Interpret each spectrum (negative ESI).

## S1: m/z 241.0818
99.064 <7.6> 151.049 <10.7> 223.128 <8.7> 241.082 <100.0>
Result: The ion is C10H13N2O5-. A better scan would help confirm this. Observed at 166 s. CE 30.

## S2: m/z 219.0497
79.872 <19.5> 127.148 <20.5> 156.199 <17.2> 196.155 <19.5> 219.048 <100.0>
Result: Ion formula probably C8H11O7-. A better scan would help confirm this. Observed at 161 s. CE 30.

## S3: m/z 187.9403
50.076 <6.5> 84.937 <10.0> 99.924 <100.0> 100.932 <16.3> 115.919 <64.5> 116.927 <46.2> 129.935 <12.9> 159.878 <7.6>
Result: Reads as inorganic or metal-containing ion. Confidence 0.80. Observed at 146 s. CE 30.

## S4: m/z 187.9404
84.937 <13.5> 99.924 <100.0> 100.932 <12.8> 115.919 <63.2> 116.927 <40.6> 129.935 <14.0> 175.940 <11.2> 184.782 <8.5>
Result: Reads as inorganic or metal-containing ion. Confidence 0.80. Observed at 162 s. CE 30.

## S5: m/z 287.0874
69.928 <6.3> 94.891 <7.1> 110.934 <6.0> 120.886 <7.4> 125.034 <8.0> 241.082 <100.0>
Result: Ion formula probably C11H15N2O7-. A better scan would help confirm this. Confidence 0.75. Observed at 165 s. CE 30.
Peaks: 241.082 C10H13N2O5- (CH2O2 lost) | 125.034 C5H5N2O2-

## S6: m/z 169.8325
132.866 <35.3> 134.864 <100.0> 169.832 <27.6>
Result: Reads as inorganic or metal-containing ion. A better scan would help confirm this. Confidence 0.78. Observed at 158 s. CE 30.

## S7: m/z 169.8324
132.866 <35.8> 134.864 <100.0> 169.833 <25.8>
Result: Reads as inorganic or metal-containing ion. A better scan would help confirm this. Confidence 0.78. Observed at 161 s. CE 30.

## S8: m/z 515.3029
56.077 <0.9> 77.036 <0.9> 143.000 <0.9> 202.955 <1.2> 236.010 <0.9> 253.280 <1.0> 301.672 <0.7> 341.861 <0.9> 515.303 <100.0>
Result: The ion is C27H47O7S-. A better scan would help confirm this. Observed at 170 s. CE 30.

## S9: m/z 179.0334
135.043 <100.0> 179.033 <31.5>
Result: Ion formula probably C9H7O4-. Confidence 0.73. Observed at 157 s. CE 30.
Possible structures for C9H8O4 [M-H]- (probability): Caffeic acid, O=C(O)C=Cc1ccc(O)c(O)c1 0.14 | other 0.86
Peaks: 179.033 precursor | 135.043 C8H7O2- (CO2 lost)

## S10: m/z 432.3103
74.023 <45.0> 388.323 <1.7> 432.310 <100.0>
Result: Likely Glycolithocholic acid, CC(CCC(=O)NCC(=O)O)C1CCC2C3CCC4CC(O)CCC4(C)C3CCC12C or a close isomer (C26H43NO4, [M-H]-). Confidence 0.81. Observed at 156 s. CE 30.
Possible structures for C26H43NO4 [M-H]- (probability): Glycolithocholic acid, CC(CCC(=O)NCC(=O)O)C1CCC2C3CCC4CC(O)CCC4(C)C3CCC12C 0.32 | other 0.68
Peaks: 432.310 precursor | 74.023 C2H4NO2-

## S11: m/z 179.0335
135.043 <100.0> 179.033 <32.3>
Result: Ion C9H7O4-, likely [M-H]- of C9H8O4; structure open. Confidence 0.90. Observed at 170 s. CE 30.
Possible structures for C9H8O4 [M-H]- (probability): Caffeic acid, O=C(O)C=Cc1ccc(O)c(O)c1 0.18 | COC(=O)c1ccc(C(=O)O)cc1 0.03 | other 0.79
Peaks: 179.033 precursor | 135.043 C8H7O2- (CO2 lost)

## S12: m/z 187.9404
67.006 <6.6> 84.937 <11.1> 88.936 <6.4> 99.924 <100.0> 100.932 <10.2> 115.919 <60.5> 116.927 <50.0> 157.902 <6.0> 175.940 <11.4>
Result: Reads as inorganic or metal-containing ion. Confidence 0.80. Observed at 168 s. CE 30.

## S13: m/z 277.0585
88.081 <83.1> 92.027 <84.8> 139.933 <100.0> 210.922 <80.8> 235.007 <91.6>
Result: The ion is C10H14ClN2O5-. This ion alone may not settle the call. Much of the strong signal is not assigned to this ion. Observed at 166 s. CE 30.

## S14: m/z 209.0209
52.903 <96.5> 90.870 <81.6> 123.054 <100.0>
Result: Ion formula probably C7H10ClO5-. This ion alone may not settle the call. Much of the strong signal is not assigned to this ion. Observed at 156 s. CE 30.

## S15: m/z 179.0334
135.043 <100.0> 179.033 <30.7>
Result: Ion C9H7O4-, likely [M-H]- of C9H8O4; structure open. Confidence 0.89. Observed at 160 s. CE 30.
Possible structures for C9H8O4 [M-H]- (probability): Caffeic acid, O=C(O)C=Cc1ccc(O)c(O)c1 0.32 | 2,3-Dihydroxycinnamic acid, O=C(O)C=Cc1cccc(O)c1O 0.04 | other 0.64
Peaks: 179.033 precursor | 135.043 C8H7O2- (CO2 lost)

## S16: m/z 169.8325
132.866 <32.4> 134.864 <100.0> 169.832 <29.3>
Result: Reads as inorganic or metal-containing ion. A better scan would help confirm this. Confidence 0.78. Observed at 148 s. CE 30.

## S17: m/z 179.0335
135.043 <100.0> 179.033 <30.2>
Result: Ion C9H7O4-, likely [M-H]- of C9H8O4; structure open. A better scan would help confirm this. Confidence 0.84. Observed at 150 s. CE 30.
Possible structures for C9H8O4 [M-H]- (probability): Caffeic acid, O=C(O)C=Cc1ccc(O)c(O)c1 0.28 | COC(=O)c1ccc(C(=O)O)cc1 0.03 | other 0.69
Peaks: 179.033 precursor | 135.043 C8H7O2- (CO2 lost)

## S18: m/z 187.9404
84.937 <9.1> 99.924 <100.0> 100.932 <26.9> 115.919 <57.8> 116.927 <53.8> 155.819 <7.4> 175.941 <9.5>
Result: Reads as inorganic or metal-containing ion. Confidence 0.80. Observed at 159 s. CE 30.

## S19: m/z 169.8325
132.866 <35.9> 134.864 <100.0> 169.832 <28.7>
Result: Reads as inorganic or metal-containing ion. A better scan would help confirm this. Confidence 0.78. Observed at 154 s. CE 30.

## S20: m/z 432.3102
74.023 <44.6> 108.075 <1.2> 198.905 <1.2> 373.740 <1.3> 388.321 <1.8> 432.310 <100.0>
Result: [M-H]- of C26H43NO4, probably Glycolithocholic acid, CC(CCC(=O)NCC(=O)O)C1CCC2C3CCC4CC(O)CCC4(C)C3CCC12C. Class: Steroids and steroid derivatives. Confidence 0.74. Observed at 149 s. CE 30.
Possible structures for C26H43NO4 [M-H]- (probability): Glycolithocholic acid, CC(CCC(=O)NCC(=O)O)C1CCC2C3CCC4CC(O)CCC4(C)C3CCC12C 0.74 | other 0.26
Peaks: 432.310 precursor | 74.023 C2H4NO2- glycinate

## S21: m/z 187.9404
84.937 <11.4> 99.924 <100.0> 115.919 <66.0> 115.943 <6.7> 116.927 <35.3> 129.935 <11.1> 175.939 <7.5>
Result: Reads as inorganic or metal-containing ion. Confidence 0.80. Observed at 156 s. CE 30.

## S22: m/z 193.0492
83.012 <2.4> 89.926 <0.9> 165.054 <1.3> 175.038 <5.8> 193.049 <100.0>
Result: Ion C10H9O4-, likely [M-H]- of C10H10O4; structure open. Confidence 0.73. Observed at 157 s. CE 30.
Peaks: 193.049 precursor | 175.038 C10H7O3- (H2O lost) | 165.054 C9H9O3- (CO lost) | 83.012 C4H3O2-

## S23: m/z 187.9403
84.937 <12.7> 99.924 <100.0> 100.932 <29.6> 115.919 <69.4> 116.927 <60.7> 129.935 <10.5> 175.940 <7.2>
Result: Reads as inorganic or metal-containing ion. Confidence 0.80. Observed at 152 s. CE 30.

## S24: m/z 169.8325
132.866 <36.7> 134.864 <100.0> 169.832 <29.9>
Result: Reads as inorganic or metal-containing ion. A better scan would help confirm this. Confidence 0.78. Observed at 167 s. CE 30.

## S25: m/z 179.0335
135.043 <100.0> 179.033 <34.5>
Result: Ion formula probably C9H7O4-. Confidence 0.73. Observed at 163 s. CE 30.
Possible structures for C9H8O4 [M-H]- (probability): Caffeic acid, O=C(O)C=Cc1ccc(O)c(O)c1 0.14 | other 0.86
Peaks: 179.033 precursor | 135.043 C8H7O2- (CO2 lost)

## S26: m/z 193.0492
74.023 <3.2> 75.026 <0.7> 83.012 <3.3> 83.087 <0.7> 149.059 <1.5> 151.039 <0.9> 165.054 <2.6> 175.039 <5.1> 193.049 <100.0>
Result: Ion C10H9O4-, likely [M-H]- of C10H10O4; structure open. Confidence 0.77. Observed at 167 s. CE 30.
Peaks: 193.049 precursor | 175.039 C10H7O3- (H2O lost) | 165.054 C9H9O3- (CO lost) | 151.039 C8H7O3- (C2H2O lost) | 149.059 C9H9O2- (CO2 lost) | 83.012 C4H3O2-

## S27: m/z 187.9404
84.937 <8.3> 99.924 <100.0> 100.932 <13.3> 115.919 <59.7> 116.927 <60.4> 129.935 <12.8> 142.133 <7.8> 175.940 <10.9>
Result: Reads as inorganic or metal-containing ion. Confidence 0.80. Observed at 165 s. CE 30.

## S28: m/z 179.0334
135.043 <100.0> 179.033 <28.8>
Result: Ion C9H7O4-, likely [M-H]- of C9H8O4; structure open. A better scan would help confirm this. Confidence 0.91. Observed at 147 s. CE 30.
Possible structures for C9H8O4 [M-H]- (probability): Caffeic acid, O=C(O)C=Cc1ccc(O)c(O)c1 0.31 | Umbellic acid, O=C(O)C=Cc1ccc(O)cc1O 0.05 | 2,5-Dihydroxycinnamic acid, O=C(O)C=Cc1cc(O)ccc1O 0.03 | 2,3-Dihydroxycinnamic acid, O=C(O)C=Cc1cccc(O)c1O 0.03 | other 0.58
Peaks: 179.033 precursor | 135.043 C8H7O2- (CO2 lost)

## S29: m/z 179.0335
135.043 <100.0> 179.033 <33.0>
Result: Ion C9H7O4-, likely [M-H]- of C9H8O4; structure open. A better scan would help confirm this. Confidence 0.84. Observed at 154 s. CE 30.
Possible structures for C9H8O4 [M-H]- (probability): Caffeic acid, O=C(O)C=Cc1ccc(O)c(O)c1 0.28 | COC(=O)c1ccc(C(=O)O)cc1 0.03 | other 0.69
Peaks: 179.033 precursor | 135.043 C8H7O2- (CO2 lost)

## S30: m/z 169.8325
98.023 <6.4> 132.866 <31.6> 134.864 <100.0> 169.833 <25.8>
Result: Reads as inorganic or metal-containing ion. Confidence 0.80. Observed at 164 s. CE 30.

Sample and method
Instrument: Thermo Q Exactive Plus Orbitrap
Preparation in this study: 20 uL jejunum supernatant, biphasic liquid-liquid extraction; HILIC and CSH LC-MS/MS in positive and negative modes on Q Exactive Plus; MS-DIAL processing.
Sample: method: HILIC, negative mode; run type: pooled QC; material: Jejunum
Study: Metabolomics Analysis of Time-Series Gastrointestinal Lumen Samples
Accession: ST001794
